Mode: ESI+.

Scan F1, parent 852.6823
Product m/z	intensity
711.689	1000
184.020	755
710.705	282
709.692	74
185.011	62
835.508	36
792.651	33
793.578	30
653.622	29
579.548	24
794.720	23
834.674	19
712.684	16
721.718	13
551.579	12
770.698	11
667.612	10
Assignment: Ion formula probably C50H95NO7P+. A better scan would help confirm this. Observed at 54.8 min.

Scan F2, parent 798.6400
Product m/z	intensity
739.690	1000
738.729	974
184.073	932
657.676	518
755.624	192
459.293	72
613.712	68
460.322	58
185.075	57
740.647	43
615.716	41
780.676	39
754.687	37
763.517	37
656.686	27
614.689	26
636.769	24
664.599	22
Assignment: Ion formula probably C46H89NO7P+. A better scan would help confirm this. Some main peaks are unassigned, so the spectrum may be mixed. Observed at 54.9 min.

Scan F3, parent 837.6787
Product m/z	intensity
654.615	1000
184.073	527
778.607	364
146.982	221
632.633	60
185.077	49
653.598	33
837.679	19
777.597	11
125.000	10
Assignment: Probably SM 42:1;O2, C47H95N2O6P, as [M+Na]+. Confidence 0.81. Observed at 54.8 min.
Peak formulas, by exact mass: 146.982 C2H5NaO4P+; 778.607 C44H86NNaO6P+ loss of C3H9N; 837.679 C47H95N2NaO6P+ precursor

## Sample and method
Organism: Homo sapiens
Mass spectrometer: LTQ Orbitrap Velos
Preparation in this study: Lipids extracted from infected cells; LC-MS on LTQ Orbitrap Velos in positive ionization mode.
This injection: material: cells; method: lipidomics, positive ionization, LTQ Orbitrap Velos; treatment: mock infection; time: 60 h post-infection; dose: MOI 5; strain: 2B4
Dataset: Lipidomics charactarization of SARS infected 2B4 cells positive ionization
Keywords: proteomics
